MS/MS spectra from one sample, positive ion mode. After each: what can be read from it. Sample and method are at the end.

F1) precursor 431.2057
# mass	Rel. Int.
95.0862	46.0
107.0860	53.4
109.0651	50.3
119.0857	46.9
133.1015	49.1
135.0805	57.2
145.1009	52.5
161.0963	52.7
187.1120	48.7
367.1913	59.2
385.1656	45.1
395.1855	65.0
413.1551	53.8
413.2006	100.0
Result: Ion C24H31O7+, likely [M+H]+ of C24H30O7; structure open. RT 6.4 min.
Annotated peaks: 95.0862 C7H11+ | 107.0860 C8H11+ | 109.0651 C7H9O+ | 119.0857 C9H11+ | 133.1015 C10H13+ | 135.0805 C9H11O+ | 145.1009 C11H13+ | 161.0963 C11H13O+ | 187.1120 C13H15O+ | 367.1913 C23H27O4+ | 385.1656 C22H25O6+ | 395.1855 C24H27O5+

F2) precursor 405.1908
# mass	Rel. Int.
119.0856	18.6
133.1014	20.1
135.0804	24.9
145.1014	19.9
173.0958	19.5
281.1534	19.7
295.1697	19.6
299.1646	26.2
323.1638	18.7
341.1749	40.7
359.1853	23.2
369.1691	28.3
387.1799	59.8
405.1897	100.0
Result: Ion C22H29O7+, likely [M+H]+ of C22H28O7; structure open. RT 6.4 min.
Annotated peaks: 119.0856 C9H11+ | 133.1014 C10H13+ | 135.0804 C9H11O+ | 145.1014 C11H13+ | 173.0958 C12H13O+ | 281.1534 C19H21O2+ | 295.1697 C20H23O2+ | 299.1646 C19H23O3+ | 323.1638 C21H23O3+ | 341.1749 C21H25O4+ | 359.1853 C21H27O5+ | 387.1799 C22H27O6+ | 405.1897 C22H29O7+ precursor

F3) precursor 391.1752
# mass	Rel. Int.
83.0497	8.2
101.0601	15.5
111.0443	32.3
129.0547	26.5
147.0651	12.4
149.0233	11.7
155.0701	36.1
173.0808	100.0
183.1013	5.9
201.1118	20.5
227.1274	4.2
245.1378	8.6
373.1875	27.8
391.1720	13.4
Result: The ion is C21H27O7+. A better scan would help confirm this. RT 6.5 min.
Annotated peaks: 83.0497 C5H7O+ | 101.0601 C5H9O2+ | 111.0443 C6H7O2+ | 129.0547 C6H9O3+ | 147.0651 C6H11O4+ | 149.0233 C8H5O3+ | 155.0701 C8H11O3+ | 173.0808 C8H13O4+ | 183.1013 C10H15O3+ | 201.1118 C10H17O4+ | 227.1274 C12H19O4+ | 245.1378 C12H21O5+ | 391.1720 C21H27O7+ precursor

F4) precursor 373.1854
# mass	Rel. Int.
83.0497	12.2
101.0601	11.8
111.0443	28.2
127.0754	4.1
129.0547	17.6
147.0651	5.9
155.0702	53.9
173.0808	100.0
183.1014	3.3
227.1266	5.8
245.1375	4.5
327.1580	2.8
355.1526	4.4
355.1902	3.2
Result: Ion C18H29O8+, likely [M+H]+ of C18H28O8; structure open. RT 6.5 min.
Structure candidates for C18H28O8 [M+H]+, most likely first: 0.12 O=C1CCCCC(=O)OCCOC(=O)CCCCC(=O)OCCCCO1 (in silico) | 0.03 O=C1CCCCC(=O)OCCCCOC(=O)CCC(=O)OCCCCO1 (in silico) | 0.85 other
Annotated peaks: 83.0497 C5H7O+ | 101.0601 C5H9O2+ | 111.0443 C6H7O2+ | 127.0754 C7H11O2+ | 129.0547 C6H9O3+ | 147.0651 C6H11O4+ | 155.0702 C8H11O3+ | 173.0808 C8H13O4+

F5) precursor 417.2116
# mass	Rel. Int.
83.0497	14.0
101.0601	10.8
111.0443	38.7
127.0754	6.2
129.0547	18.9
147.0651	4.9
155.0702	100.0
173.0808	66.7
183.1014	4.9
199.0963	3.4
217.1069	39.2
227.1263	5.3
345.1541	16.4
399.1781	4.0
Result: Ion C20H33O9+, likely [M+H]+ of C20H32O9; structure open. RT 6.5 min.
Structure candidates for C20H32O9 [M+H]+, most likely first: 0.12 O=C1CCCCC(=O)OCCOCCOC(=O)CCCCC(=O)OCCCCO1 (in silico) | 0.03 CC1CCOC(=O)CCCCC(=O)OCCOCCOC(=O)CCCCC(=O)O1 (in silico) | 0.85 other
Annotated peaks: 83.0497 C5H7O+ | 101.0601 C5H9O2+ | 111.0443 C6H7O2+ | 127.0754 C7H11O2+ | 129.0547 C6H9O3+ | 147.0651 C6H11O4+ | 155.0702 C8H11O3+ | 173.0808 C8H13O4+ | 183.1014 C10H15O3+ | 217.1069 C10H17O5+ | 345.1541 C16H25O8+

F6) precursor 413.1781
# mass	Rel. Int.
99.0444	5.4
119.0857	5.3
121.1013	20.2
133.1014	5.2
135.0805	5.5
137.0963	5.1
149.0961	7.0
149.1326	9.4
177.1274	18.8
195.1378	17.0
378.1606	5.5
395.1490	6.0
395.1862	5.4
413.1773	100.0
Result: Ion C18H30NaO9+, likely [M+Na]+ of C18H30O9; structure open. A better scan would help confirm this. RT 6.6 min.
Annotated peaks: 99.0444 C5H7O2+ | 119.0857 C9H11+ | 121.1013 C9H13+ | 133.1014 C10H13+ | 135.0805 C9H11O+ | 137.0963 C9H13O+ | 149.0961 C10H13O+ | 149.1326 C11H17+ | 177.1274 C12H17O+ | 195.1378 C12H19O2+ | 413.1773 C18H30NaO9+ precursor

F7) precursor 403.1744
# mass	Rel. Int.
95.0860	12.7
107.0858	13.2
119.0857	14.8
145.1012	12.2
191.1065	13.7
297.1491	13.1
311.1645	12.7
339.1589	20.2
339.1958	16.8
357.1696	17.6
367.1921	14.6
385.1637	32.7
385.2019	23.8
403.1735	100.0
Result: Ion C22H27O7+, likely [M+H]+ of C22H26O7; structure open. A better scan would help confirm this. RT 6.6 min.
Annotated peaks: 95.0860 C7H11+ | 107.0858 C8H11+ | 119.0857 C9H11+ | 145.1012 C11H13+ | 191.1065 C12H15O2+ | 297.1491 C19H21O3+ | 311.1645 C20H23O3+ | 339.1589 C21H23O4+ | 357.1696 C21H25O5+ | 403.1735 C22H27O7+ precursor

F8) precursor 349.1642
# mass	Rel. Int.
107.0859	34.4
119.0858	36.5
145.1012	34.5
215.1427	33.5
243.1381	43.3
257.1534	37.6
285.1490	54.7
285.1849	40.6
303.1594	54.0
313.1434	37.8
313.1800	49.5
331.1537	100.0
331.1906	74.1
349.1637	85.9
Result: Ion C19H25O6+, likely [M+H]+ of C19H24O6; structure open. RT 6.6 min.
Annotated peaks: 107.0859 C8H11+ | 119.0858 C9H11+ | 145.1012 C11H13+ | 215.1427 C15H19O+ | 243.1381 C16H19O2+ | 257.1534 C17H21O2+ | 285.1490 C18H21O3+ | 303.1594 C18H23O4+ | 313.1434 C19H21O4+ | 331.1537 C19H23O5+ | 349.1637 C19H25O6+ precursor

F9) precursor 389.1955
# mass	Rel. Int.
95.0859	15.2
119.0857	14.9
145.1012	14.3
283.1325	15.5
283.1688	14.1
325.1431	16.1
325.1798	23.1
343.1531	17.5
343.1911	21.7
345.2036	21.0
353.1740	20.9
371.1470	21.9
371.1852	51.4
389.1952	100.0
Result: Ion C22H29O6+, likely [M+H]+ of C22H28O6; structure open. RT 6.6 min.
Structure candidates for C22H28O6 [M+H]+, most likely first: 0.44 Quassin, COC1=CC(C)C2CC3OC(=O)CC4C(C)=C(OC)C(=O)C(C2(C)C1=O)C34C | 0.06 COC1=CC(C)C2CC3OC(=O)C=C4C(C)C5OCOC5C(C43C)C2(C)C1=O | 0.04 COC1=CC(C)C2CC3OC(=O)CC4C(C)=C(CO)C(=O)C(C2(C)C1=O)C34C | 0.03 CC(C)C1(C)CC2OC23C2(C)CCC4=C(COC4=O)C2CC2OC23C1(O)C=O | 0.43 other
Annotated peaks: 95.0859 C7H11+ | 119.0857 C9H11+ | 145.1012 C11H13+ | 283.1325 C18H19O3+ | 283.1688 C19H23O2+ | 325.1431 C20H21O4+ | 325.1798 C21H25O3+ | 343.1911 C21H27O4+ | 371.1852 C22H27O5+ | 389.1952 C22H29O6+ precursor

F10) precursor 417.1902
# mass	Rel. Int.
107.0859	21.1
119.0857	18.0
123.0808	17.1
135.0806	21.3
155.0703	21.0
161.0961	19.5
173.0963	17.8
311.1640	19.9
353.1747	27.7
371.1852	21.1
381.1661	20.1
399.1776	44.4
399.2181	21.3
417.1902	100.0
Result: The ion is C23H29O7+. RT 6.6 min.
Annotated peaks: 107.0859 C8H11+ | 119.0857 C9H11+ | 123.0808 C8H11O+ | 135.0806 C9H11O+ | 155.0703 C8H11O3+ | 161.0961 C11H13O+ | 173.0963 C12H13O+ | 311.1640 C20H23O3+ | 353.1747 C22H25O4+ | 371.1852 C22H27O5+ | 417.1902 C23H29O7+ precursor

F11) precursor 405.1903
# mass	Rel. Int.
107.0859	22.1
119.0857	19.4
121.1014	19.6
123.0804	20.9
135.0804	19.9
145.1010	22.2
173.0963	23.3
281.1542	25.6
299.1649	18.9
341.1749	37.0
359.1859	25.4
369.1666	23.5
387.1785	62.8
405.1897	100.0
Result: Ion C22H29O7+, likely [M+H]+ of C22H28O7; structure open. RT 6.7 min.
Annotated peaks: 107.0859 C8H11+ | 119.0857 C9H11+ | 121.1014 C9H13+ | 123.0804 C8H11O+ | 135.0804 C9H11O+ | 145.1010 C11H13+ | 173.0963 C12H13O+ | 281.1542 C19H21O2+ | 299.1649 C19H23O3+ | 341.1749 C21H25O4+ | 359.1859 C21H27O5+ | 405.1897 C22H29O7+ precursor

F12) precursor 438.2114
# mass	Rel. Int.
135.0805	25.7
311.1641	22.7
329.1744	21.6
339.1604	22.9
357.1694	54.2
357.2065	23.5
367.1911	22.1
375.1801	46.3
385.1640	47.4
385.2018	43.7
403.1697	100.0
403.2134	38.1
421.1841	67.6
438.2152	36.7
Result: Ion C22H32NO8+, likely [M+NH4]+ of C22H28O8; structure open. RT 6.7 min.
Annotated peaks: 135.0805 C9H11O+ | 311.1641 C20H23O3+ | 329.1744 C20H25O4+ | 339.1604 C21H23O4+ | 357.1694 C21H25O5+ | 375.1801 C21H27O6+ | 438.2152 C22H32NO8+ precursor

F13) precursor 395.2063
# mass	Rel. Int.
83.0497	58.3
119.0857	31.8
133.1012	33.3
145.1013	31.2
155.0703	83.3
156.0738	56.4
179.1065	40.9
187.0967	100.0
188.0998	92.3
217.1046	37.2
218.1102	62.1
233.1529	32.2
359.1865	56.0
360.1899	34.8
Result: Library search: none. No formula scored well. Losses from the precursor: 2 H2O to 359.1865. Fragments with one fitting formula: 155.0703 C8H11O3+, 145.1013 C11H13+, 133.1012 C10H13+, 119.0857 C9H11+, 83.0497 C5H7O+. RT 6.7 min.

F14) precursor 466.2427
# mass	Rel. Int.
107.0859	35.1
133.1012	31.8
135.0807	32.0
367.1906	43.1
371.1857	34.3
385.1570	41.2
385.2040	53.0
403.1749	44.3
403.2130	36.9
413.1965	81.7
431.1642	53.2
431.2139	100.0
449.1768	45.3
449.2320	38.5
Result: Ion C24H36NO8+, likely [M+NH4]+ of C24H32O8; structure open. RT 6.7 min.
Annotated peaks: 107.0859 C8H11+ | 133.1012 C10H13+ | 135.0807 C9H11O+ | 367.1906 C23H27O4+ | 371.1857 C22H27O5+ | 403.1749 C22H27O7+ | 403.2130 C23H31O6+ | 413.1965 C24H29O6+

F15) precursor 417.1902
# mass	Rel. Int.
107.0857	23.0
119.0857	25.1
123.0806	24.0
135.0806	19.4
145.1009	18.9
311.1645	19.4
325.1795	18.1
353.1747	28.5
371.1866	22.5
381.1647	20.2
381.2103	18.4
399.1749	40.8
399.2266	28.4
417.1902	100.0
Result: Ion formula probably C23H29O7+. RT 6.7 min.
Annotated peaks: 107.0857 C8H11+ | 119.0857 C9H11+ | 123.0806 C8H11O+ | 135.0806 C9H11O+ | 145.1009 C11H13+ | 311.1645 C20H23O3+ | 325.1795 C21H25O3+ | 353.1747 C22H25O4+ | 371.1866 C22H27O5+ | 417.1902 C23H29O7+ precursor

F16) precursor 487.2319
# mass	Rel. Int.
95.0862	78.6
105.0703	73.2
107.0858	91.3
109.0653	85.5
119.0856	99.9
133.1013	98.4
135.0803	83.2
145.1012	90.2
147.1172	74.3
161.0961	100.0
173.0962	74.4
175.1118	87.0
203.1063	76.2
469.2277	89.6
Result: The ion is C27H35O8+. A better scan would help confirm this. RT 6.8 min.
Annotated peaks: 95.0862 C7H11+ | 105.0703 C8H9+ | 107.0858 C8H11+ | 109.0653 C7H9O+ | 119.0856 C9H11+ | 133.1013 C10H13+ | 135.0803 C9H11O+ | 145.1012 C11H13+ | 147.1172 C11H15+ | 161.0961 C11H13O+ | 173.0962 C12H13O+ | 175.1118 C12H15O+ | 203.1063 C13H15O2+

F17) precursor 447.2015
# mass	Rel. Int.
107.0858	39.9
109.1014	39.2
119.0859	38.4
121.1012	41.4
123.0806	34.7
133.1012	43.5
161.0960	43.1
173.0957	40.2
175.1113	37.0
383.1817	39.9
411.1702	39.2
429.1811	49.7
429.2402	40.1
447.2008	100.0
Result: Ion formula probably C24H31O8+. RT 6.8 min.
Annotated peaks: 107.0858 C8H11+ | 109.1014 C8H13+ | 119.0859 C9H11+ | 121.1012 C9H13+ | 123.0806 C8H11O+ | 133.1012 C10H13+ | 161.0960 C11H13O+ | 173.0957 C12H13O+ | 175.1113 C12H15O+ | 447.2008 C24H31O8+ precursor

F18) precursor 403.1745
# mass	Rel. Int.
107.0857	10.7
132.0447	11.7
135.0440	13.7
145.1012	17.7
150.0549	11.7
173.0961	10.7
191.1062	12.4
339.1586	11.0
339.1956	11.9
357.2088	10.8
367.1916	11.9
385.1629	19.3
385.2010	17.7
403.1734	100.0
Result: Ion formula probably C22H27O7+. RT 6.9 min.
Annotated peaks: 107.0857 C8H11+ | 135.0440 C8H7O2+ | 145.1012 C11H13+ | 173.0961 C12H13O+ | 191.1062 C12H15O2+ | 403.1734 C22H27O7+ precursor

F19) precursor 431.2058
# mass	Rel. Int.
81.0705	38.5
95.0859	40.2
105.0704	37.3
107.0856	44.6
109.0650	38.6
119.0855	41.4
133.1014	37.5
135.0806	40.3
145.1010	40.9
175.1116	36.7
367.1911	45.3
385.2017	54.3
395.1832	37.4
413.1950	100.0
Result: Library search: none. No formula scored well. Losses from the precursor: CH2O2 to 385.2017, CH2O2 + H2O to 367.1911. Fragments with one fitting formula: 145.1010 C11H13+, 135.0806 C9H11O+, 133.1014 C10H13+, 119.0855 C9H11+, 109.0650 C7H9O+, 107.0856 C8H11+, 105.0704 C8H9+, 95.0859 C7H11+, 81.0705 C6H9+. RT 6.9 min.

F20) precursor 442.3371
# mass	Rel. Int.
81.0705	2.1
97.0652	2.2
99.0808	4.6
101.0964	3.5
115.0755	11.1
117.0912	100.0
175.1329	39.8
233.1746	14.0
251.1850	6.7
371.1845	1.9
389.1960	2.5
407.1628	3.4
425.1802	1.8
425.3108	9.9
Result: Likely PPG (7), CC(O)COC(C)COC(C)COC(C)COC(C)COC(C)COC(C)CO (C21H44O8, [M+NH4]+). RT 6.9 min.
Structure candidates for C21H44O8 [M+NH4]+, most likely first: 0.74 PPG (7), CC(O)COC(C)COC(C)COC(C)COC(C)COC(C)COC(C)CO | 0.04 CC(O)COCC(C)OCC(C)OCC(C)OCC(C)OCC(C)OCC(C)O | 0.22 other
Annotated peaks: 99.0808 C6H11O+ | 115.0755 C6H11O2+ | 117.0912 C6H13O2+ | 175.1329 C9H19O3+ | 233.1746 C12H25O4+ | 251.1850 C12H27O5+ | 425.3108 C21H45O8+

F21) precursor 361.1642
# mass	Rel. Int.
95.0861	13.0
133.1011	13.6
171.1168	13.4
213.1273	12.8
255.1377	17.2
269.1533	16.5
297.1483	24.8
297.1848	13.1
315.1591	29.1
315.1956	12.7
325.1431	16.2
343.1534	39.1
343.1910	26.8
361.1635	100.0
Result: Ion C20H25O6+, likely [M+H]+ of C20H24O6; structure open. RT 6.9 min.
Annotated peaks: 95.0861 C7H11+ | 133.1011 C10H13+ | 171.1168 C13H15+ | 213.1273 C15H17O+ | 255.1377 C17H19O2+ | 269.1533 C18H21O2+ | 297.1483 C19H21O3+ | 315.1591 C19H23O4+ | 325.1431 C20H21O4+ | 361.1635 C20H25O6+ precursor

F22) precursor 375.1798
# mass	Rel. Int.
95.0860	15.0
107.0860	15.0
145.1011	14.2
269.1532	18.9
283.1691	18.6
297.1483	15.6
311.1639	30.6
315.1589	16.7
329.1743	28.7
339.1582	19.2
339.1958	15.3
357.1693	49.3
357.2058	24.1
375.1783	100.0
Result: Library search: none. No formula scored well. Losses from the precursor: H2O to 357.1693, CH2O2 to 329.1743, C2H4O2 to 315.1589, CH2O2 + H2O to 311.1639. Fragments with one fitting formula: 145.1011 C11H13+, 107.0860 C8H11+, 95.0860 C7H11+. RT 6.9 min.

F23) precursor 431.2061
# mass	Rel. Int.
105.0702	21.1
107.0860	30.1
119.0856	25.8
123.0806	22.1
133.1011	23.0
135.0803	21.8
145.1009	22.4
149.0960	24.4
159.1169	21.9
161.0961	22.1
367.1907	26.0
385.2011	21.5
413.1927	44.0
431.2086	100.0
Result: Ion C24H31O7+, likely [M+H]+ of C24H30O7; structure open. RT 7.2 min.
Annotated peaks: 105.0702 C8H9+ | 107.0860 C8H11+ | 119.0856 C9H11+ | 123.0806 C8H11O+ | 133.1011 C10H13+ | 135.0803 C9H11O+ | 145.1009 C11H13+ | 149.0960 C10H13O+ | 159.1169 C12H15+ | 161.0961 C11H13O+ | 367.1907 C23H27O4+ | 385.2011 C23H29O5+ | 431.2086 C24H31O7+ precursor

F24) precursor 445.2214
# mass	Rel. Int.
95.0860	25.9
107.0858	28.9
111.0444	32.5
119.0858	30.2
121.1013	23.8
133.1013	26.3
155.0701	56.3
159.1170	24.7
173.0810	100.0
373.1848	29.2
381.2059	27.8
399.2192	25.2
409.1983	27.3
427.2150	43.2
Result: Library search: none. No formula scored well. Losses from the precursor: CH2O2 + H2O to 381.2059. Fragments with one fitting formula: 173.0810 C8H13O4+, 159.1170 C12H15+, 155.0701 C8H11O3+, 133.1013 C10H13+, 121.1013 C9H13+, 119.0858 C9H11+, 111.0444 C6H7O2+, 107.0858 C8H11+, 95.0860 C7H11+. RT 7.2 min.

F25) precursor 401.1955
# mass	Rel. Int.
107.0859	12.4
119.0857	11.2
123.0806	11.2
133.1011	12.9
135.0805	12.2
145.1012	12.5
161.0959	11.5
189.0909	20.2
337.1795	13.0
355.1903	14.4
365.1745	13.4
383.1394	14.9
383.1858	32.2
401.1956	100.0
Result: Ion C23H29O6+, likely [M+H]+ of C23H28O6; structure open. RT 7.2 min.
Structure candidates for C23H28O6 [M+H]+, most likely first: 0.32 CC12CCC(=O)C=C1CC(C(=O)O)C1C3CCC4(CCC(=O)O4)C3(C)CC3OC312 | 0.06 CC12CC3OC34C(C3CC5(CC(=O)CCC54C)OC3=O)C1CCC21CCC(=O)O1 | 0.05 CC12CCC(=O)C=C1CC(C(=O)O)C1C2C(=O)CC2(C)C1CCC21CCC(=O)O1 | 0.04 CC12CCC(=O)C=C1C(O)C1C(=O)OC23CCC2(C)C(CCC24CCC(=O)O4)C13 | 0.53 other
Annotated peaks: 107.0859 C8H11+ | 119.0857 C9H11+ | 123.0806 C8H11O+ | 133.1011 C10H13+ | 135.0805 C9H11O+ | 145.1012 C11H13+ | 161.0959 C11H13O+ | 189.0909 C12H13O2+ | 337.1795 C22H25O3+ | 355.1903 C22H27O4+ | 365.1745 C23H25O4+ | 383.1858 C23H27O5+ | 401.1956 C23H29O6+ precursor

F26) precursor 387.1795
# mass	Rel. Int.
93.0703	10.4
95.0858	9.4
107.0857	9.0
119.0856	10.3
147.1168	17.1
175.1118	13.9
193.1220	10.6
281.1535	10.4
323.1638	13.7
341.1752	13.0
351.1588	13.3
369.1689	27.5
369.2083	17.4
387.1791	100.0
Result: The ion is C22H27O6+. RT 7.2 min.
Structure candidates for C22H26O6 [M+H]+, most likely first: 0.06 C=CC12OC1(C(C)C)C(O)C1OC13C1(C)CCC4=C(COC4=O)C1CC1OC123 | 0.05 CC1=CC(=O)C2CC(=O)C3C(C)(C(O)C(=O)C4(C)CC(=O)C(O)=CC34C)C2C1 | 0.89 other
Annotated peaks: 93.0703 C7H9+ | 95.0858 C7H11+ | 107.0857 C8H11+ | 119.0856 C9H11+ | 147.1168 C11H15+ | 175.1118 C12H15O+ | 193.1220 C12H17O2+ | 281.1535 C19H21O2+ | 323.1638 C21H23O3+ | 341.1752 C21H25O4+ | 351.1588 C22H23O4+ | 387.1791 C22H27O6+ precursor

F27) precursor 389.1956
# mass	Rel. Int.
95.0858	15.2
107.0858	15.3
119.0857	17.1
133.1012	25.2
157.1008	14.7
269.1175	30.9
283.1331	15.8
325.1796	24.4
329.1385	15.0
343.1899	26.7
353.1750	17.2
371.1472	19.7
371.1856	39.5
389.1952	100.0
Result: Ion C22H29O6+, likely [M+H]+ of C22H28O6; structure open. RT 7.3 min.
Structure candidates for C22H28O6 [M+H]+, most likely first: 0.27 Quassin, COC1=CC(C)C2CC3OC(=O)CC4C(C)=C(OC)C(=O)C(C2(C)C1=O)C34C | 0.09 COC1=CC(C)C2CC3OC(=O)C=C4C(C)C5OCOC5C(C43C)C2(C)C1=O | 0.05 CC(C)C1(C)CC2OC23C2(C)CCC4=C(COC4=O)C2CC2OC23C1(O)C=O | 0.03 COC1=CC(C)C2CC3OC(=O)CC4C(C)=C(CO)C(=O)C(C2(C)C1=O)C34C | 0.56 other
Annotated peaks: 95.0858 C7H11+ | 107.0858 C8H11+ | 119.0857 C9H11+ | 133.1012 C10H13+ | 157.1008 C12H13+ | 269.1175 C17H17O3+ | 283.1331 C18H19O3+ | 325.1796 C21H25O3+ | 329.1385 C19H21O5+ | 353.1750 C22H25O4+ | 371.1856 C22H27O5+ | 389.1952 C22H29O6+ precursor

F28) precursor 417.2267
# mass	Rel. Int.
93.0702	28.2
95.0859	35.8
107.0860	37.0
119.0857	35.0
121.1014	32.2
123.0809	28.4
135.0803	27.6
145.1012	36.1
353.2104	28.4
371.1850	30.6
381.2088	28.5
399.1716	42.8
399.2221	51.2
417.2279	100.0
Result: The ion is C24H33O6+. RT 7.4 min.
Annotated peaks: 93.0702 C7H9+ | 95.0859 C7H11+ | 107.0860 C8H11+ | 119.0857 C9H11+ | 121.1014 C9H13+ | 123.0809 C8H11O+ | 135.0803 C9H11O+ | 145.1012 C11H13+ | 371.1850 C22H27O5+ | 417.2279 C24H33O6+ precursor

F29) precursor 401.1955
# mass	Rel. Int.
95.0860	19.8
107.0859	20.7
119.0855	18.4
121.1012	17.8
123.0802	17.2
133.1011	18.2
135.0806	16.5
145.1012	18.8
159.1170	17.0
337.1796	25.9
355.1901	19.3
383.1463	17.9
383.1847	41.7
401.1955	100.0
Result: The ion is C23H29O6+. RT 7.4 min.
Annotated peaks: 95.0860 C7H11+ | 107.0859 C8H11+ | 119.0855 C9H11+ | 121.1012 C9H13+ | 123.0802 C8H11O+ | 133.1011 C10H13+ | 135.0806 C9H11O+ | 145.1012 C11H13+ | 159.1170 C12H15+ | 337.1796 C22H25O3+ | 355.1901 C22H27O4+ | 401.1955 C23H29O6+ precursor

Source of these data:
Source given for the study: environmental samples
Acquired on: Q Exactive
Preparation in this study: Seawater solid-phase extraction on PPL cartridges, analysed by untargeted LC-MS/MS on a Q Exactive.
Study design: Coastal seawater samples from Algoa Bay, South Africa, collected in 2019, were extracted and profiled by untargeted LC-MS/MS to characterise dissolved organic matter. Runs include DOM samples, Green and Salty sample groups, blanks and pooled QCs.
Material: coastal sea water DOM
Extract: PPL solid-phase extraction
Dataset: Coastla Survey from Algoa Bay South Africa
